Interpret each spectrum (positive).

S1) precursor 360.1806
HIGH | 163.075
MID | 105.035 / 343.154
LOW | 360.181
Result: Tentatively Di(propylene glycol) dibenzoate, CC(COCC(C)OC(=O)c1ccccc1)OC(=O)c1ccccc1 or a related isomer (C20H22O5, [M+NH4]+). Confidence 0.58. Elutes at 58 s.
Ranked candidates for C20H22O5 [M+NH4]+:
- Di(propylene glycol) dibenzoate, CC(COCC(C)OC(=O)c1ccccc1)OC(=O)c1ccccc1: 40%
- 3-(3-benzoyloxypropoxy)propyl benzoate, O=C(OCCCOCCCOC(=O)c1ccccc1)c1ccccc1: 8%
- 2-(2-benzoyloxypropoxy)propyl benzoate, CC(COC(=O)c1ccccc1)OCC(C)OC(=O)c1ccccc1: 4%
- 2-(1-benzoyloxypropan-2-yloxy)propyl benzoate, CC(COC(=O)c1ccccc1)OC(C)COC(=O)c1ccccc1: 3%
- something else: 45%
Annotated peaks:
- 105.035 C7H5O+
- 163.075 C10H11O2+
- 343.154 C20H23O5+
- 360.181 precursor

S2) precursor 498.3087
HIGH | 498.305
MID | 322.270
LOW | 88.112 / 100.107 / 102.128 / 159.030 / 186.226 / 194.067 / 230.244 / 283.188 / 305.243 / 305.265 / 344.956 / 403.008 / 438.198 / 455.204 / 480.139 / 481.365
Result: Fragments with one fitting formula: 102.128 C6H16N+, 88.112 C5H14N+. Elutes at 62 s.

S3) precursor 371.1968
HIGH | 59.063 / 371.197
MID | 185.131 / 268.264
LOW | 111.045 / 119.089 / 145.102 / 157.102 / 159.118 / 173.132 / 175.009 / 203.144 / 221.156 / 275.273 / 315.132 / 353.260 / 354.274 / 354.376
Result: Fragments with one fitting formula: 159.118 C12H15+, 157.102 C12H13+, 145.102 C11H13+. Elutes at 61 s.

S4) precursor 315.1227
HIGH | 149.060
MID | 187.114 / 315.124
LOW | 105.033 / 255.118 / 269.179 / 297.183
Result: [M+H]+ of C18H18O5; best candidate, uncertain: Diethylene glycol dibenzoate, O=C(OCCOCCOC(=O)c1ccccc1)c1ccccc1. A better scan would help confirm this. Confidence 0.61. Elutes at 40 s.
Ranked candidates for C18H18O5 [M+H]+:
- Diethylene glycol dibenzoate, O=C(OCCOCCOC(=O)c1ccccc1)c1ccccc1: 61%
- something else: 39%
Annotated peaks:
- 105.033 C7H5O+
- 149.060 C9H9O2+
- 315.124 precursor

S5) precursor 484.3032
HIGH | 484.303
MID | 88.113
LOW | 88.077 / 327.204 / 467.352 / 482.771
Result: Fragments with one fitting formula: 88.113 C5H14N+. Ranked ion formulas (unconfirmed): C29H42NO5+ 0.16. Elutes at 59 s.

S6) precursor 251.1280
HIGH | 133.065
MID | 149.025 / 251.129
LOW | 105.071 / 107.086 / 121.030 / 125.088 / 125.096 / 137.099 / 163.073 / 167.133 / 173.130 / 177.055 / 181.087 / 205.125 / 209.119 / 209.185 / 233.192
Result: Tentative composition C14H19O4+. The call may need more than this one scan. Confidence 0.59. Elutes at 60 s.
Annotated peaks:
- 105.071 C8H9+
- 125.096 C8H13O+
- 133.065 C9H9O+
- 181.087 C10H13O3+
- 209.119 C12H17O3+
- 251.129 precursor

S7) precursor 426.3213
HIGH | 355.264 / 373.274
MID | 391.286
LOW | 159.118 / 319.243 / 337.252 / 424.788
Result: [M+NH4]+ of C24H40O5; best candidate, uncertain: cholic acid, CC(CCC(=O)O)C1CCC2C3C(O)CC4CC(O)CCC4(C)C3CC(O)C12C. Likely class: Steroids and steroid derivatives. Confidence 0.64. Elutes at 31 s.
Ranked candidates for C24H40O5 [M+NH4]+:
- cholic acid, CC(CCC(=O)O)C1CCC2C3C(O)CC4CC(O)CCC4(C)C3CC(O)C12C: 64%
- avicholic acid, CC(CCC(=O)O)C1C(O)CC2C3C(O)CC4CC(O)CCC4(C)C3CCC21C: 4%
- something else: 32%
Annotated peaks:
- 337.252 C24H33O+
- 355.264 C24H35O2+
- 373.274 C24H37O3+
- 391.286 C24H39O4+

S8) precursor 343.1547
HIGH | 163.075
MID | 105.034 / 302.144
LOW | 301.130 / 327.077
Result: [M+H]+ of C20H22O5; best candidate, uncertain: Di(propylene glycol) dibenzoate, CC(COCC(C)OC(=O)c1ccccc1)OC(=O)c1ccccc1. Likely class: Benzene and substituted derivatives. Confidence 0.68. Elutes at 56 s.
Ranked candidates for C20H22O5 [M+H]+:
- Di(propylene glycol) dibenzoate, CC(COCC(C)OC(=O)c1ccccc1)OC(=O)c1ccccc1: 68%
- 2-(2-benzoyloxypropoxy)propyl benzoate, CC(COC(=O)c1ccccc1)OCC(C)OC(=O)c1ccccc1: 9%
- 3-(3-benzoyloxypropoxy)propyl benzoate, O=C(OCCCOCCCOC(=O)c1ccccc1)c1ccccc1: 8%
- 2-(1-benzoyloxypropan-2-yloxy)propyl benzoate, CC(COC(=O)c1ccccc1)OC(C)COC(=O)c1ccccc1: 8%
- something else: 7%
Annotated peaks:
- 105.034 C7H5O+
- 163.075 C10H11O2+

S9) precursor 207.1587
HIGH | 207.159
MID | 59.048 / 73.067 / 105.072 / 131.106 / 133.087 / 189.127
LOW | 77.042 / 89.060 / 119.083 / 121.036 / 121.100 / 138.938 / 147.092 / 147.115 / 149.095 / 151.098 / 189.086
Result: Tentative composition C10H23O4+. A better scan would help confirm this. Elutes at 30 s.

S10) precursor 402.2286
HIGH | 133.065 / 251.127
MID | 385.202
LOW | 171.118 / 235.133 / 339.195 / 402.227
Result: Tentative composition C23H32NO5+. Confidence 0.67. Elutes at 52 s.
Annotated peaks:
- 133.065 C9H9O+
- 171.118 C13H15+
- 235.133 C14H19O3+
- 251.127 C14H19O4+
- 385.202 C23H29O5+
- 402.227 precursor

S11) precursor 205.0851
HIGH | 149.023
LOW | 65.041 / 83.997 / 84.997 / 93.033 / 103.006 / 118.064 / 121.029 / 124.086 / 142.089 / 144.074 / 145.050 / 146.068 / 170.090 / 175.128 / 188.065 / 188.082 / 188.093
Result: [M+H-H2O]+ of C12H14O4; best candidate, uncertain: Monobutyl phthalate, CCCCOC(=O)c1ccccc1C(=O)O. A better scan would help confirm this. Confidence 0.61. Elutes at 60 s.
Ranked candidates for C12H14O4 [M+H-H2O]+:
- Monobutyl phthalate, CCCCOC(=O)c1ccccc1C(=O)O: 61%
- Diethyl phthalate, CCOC(=O)c1ccccc1C(=O)OCC: 3%
- something else: 36%
Annotated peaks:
- 93.033 C6H5O+
- 121.029 C7H5O2+
- 149.023 C8H5O3+

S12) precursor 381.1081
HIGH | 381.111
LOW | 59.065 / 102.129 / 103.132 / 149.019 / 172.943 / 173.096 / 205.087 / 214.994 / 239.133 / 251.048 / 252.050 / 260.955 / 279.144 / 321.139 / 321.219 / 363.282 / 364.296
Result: Tentative composition C20H22KO5+. Another ion of the same compound would help confirm this. Elutes at 56 s.

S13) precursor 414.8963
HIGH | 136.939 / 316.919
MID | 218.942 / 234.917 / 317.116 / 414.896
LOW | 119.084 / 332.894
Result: Reads as inorganic or metal-containing ion. Confidence 0.80. Elutes at 28 s.

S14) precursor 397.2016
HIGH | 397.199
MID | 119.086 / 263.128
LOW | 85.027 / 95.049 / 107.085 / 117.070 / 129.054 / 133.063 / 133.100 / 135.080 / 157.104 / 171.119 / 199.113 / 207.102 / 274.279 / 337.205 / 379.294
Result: The ion is C24H29O5+. Confidence 0.94. Elutes at 63 s.
Ranked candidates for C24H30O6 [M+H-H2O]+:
- Dimethyldibenzylidene sorbitol, Cc1ccc(C2OC3COC(c4ccc(C)c(C)c4)OC3C(C(O)CO)O2)cc1C: 21%
- Cc1ccc(C)c(C2OC3COC(c4cc(C)ccc4C)OC3C(C(O)CO)O2)c1: 4%
- something else: 75%
Annotated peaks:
- 85.027 C4H5O2+
- 95.049 C6H7O+
- 107.085 C8H11+
- 119.086 C9H11+
- 129.054 C6H9O3+
- 135.080 C9H11O+
- 199.113 C14H15O+
- 207.102 C12H15O3+
- 263.128 C15H19O4+
- 397.199 precursor

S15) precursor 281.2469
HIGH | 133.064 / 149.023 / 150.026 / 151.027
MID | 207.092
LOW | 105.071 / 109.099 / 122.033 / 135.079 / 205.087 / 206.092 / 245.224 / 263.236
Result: The ion is C18H33O2+. Another ion of the same compound would help confirm this. Some main peaks are unassigned, so the spectrum may be mixed. Elutes at 58 s.

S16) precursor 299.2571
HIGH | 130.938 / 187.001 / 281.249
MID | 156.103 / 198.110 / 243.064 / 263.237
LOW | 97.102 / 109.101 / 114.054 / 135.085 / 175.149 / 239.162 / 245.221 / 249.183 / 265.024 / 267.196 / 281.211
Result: Likely formula C18H34O3 ([M+H]+, ion C18H35O3+). Elutes at 55 s.

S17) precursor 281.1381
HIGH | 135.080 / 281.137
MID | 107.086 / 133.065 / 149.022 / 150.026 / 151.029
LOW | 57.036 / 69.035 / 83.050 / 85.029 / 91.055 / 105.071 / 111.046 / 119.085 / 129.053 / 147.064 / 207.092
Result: Likely formula C15H20O5 ([M+H]+, ion C15H21O5+). Confidence 0.75. Elutes at 43 s.
Annotated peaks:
- 83.050 C5H7O+
- 85.029 C4H5O2+
- 91.055 C7H7+
- 105.071 C8H9+
- 107.086 C8H11+
- 119.085 C9H11+
- 129.053 C6H9O3+
- 133.065 C9H9O+
- 135.080 C9H11O+
- 147.064 C6H11O4+
- 149.022 C8H5O3+
- 281.137 precursor

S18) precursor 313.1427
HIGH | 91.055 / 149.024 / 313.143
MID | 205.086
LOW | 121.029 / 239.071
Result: Tentatively Benzyl butyl phthalate, CCCCOC(=O)c1ccccc1C(=O)OCc1ccccc1 or a related isomer (C19H20O4, [M+H]+). Likely class: Benzene and substituted derivatives. Confidence 0.53. Elutes at 66 s.
Ranked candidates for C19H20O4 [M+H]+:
- Benzyl butyl phthalate, CCCCOC(=O)c1ccccc1C(=O)OCc1ccccc1: 53%
- something else: 47%
Annotated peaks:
- 91.055 C7H7+
- 149.024 C8H5O3+
- 205.086 C12H13O3+
- 239.071 C15H11O3+
- 313.143 precursor

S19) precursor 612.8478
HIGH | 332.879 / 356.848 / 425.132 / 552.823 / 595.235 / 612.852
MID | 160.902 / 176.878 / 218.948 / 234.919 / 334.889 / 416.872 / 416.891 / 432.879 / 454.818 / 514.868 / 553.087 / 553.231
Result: Reads as inorganic or metal-containing ion. A better scan would help confirm this. Confidence 0.78. Elutes at 29 s.

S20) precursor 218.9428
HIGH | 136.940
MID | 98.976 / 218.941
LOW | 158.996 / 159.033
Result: Reads as inorganic or metal-containing ion. Confidence 0.80. Elutes at 30 s.

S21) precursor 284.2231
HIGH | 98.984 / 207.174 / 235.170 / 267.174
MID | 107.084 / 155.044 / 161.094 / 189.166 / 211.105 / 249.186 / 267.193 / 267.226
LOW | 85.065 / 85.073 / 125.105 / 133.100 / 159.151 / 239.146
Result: Tentative composition C16H30NO3+. A better scan would help confirm this. Elutes at 68 s.

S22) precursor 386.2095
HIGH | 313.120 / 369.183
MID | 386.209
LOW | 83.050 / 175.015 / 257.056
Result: Tentative composition C19H33NO5P+. Confidence 0.57. Elutes at 48 s.
Annotated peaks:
- 83.050 C5H7O+
- 257.056 C11H14O5P+
- 313.120 C15H22O5P+
- 369.183 C19H30O5P+
- 386.209 precursor

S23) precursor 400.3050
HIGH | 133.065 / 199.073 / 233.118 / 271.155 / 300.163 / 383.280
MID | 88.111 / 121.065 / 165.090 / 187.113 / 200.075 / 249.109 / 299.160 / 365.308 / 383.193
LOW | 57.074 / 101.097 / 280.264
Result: [M+NH4]+ of C22H38O5; best candidate, uncertain: Triton X-45(n=4), CC(C)(C)CC(C)(C)c1ccc(OCCOCCOCCOCCO)cc1. Confidence 0.57. Elutes at 70 s.
Ranked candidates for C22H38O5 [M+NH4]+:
- Triton X-45(n=4), CC(C)(C)CC(C)(C)c1ccc(OCCOCCOCCOCCO)cc1: 57%
- something else: 43%
Annotated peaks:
- 101.097 C6H13O+
- 121.065 C8H9O+
- 133.065 C9H9O+
- 165.090 C10H13O2+
- 187.113 C13H15O+
- 271.155 C14H23O5+
- 280.264 C18H34NO+
- 383.280 C22H39O5+

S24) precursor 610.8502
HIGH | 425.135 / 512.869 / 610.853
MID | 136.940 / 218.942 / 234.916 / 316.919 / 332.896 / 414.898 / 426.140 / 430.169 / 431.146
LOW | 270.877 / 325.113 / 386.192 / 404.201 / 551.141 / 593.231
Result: Reads as inorganic or metal-containing ion. A better scan would help confirm this. Confidence 0.76. Elutes at 29 s.

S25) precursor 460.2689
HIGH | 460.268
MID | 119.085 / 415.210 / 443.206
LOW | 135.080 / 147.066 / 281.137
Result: Tentative composition C26H38NO6+. Confidence 0.59. Elutes at 38 s.
Annotated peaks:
- 119.085 C9H11+
- 135.080 C9H11O+
- 281.137 C15H21O5+
- 415.210 C24H31O6+
- 460.268 precursor

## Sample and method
Study design: Untargeted lipidomics compares hepatic lipid profiles of wild type and knockout mice fed a high fat diet for 10 weeks. Each sample pooled liver tissue from three mice of the same group.
Run type: pooled QC
Method: QTOF positive mode
Project: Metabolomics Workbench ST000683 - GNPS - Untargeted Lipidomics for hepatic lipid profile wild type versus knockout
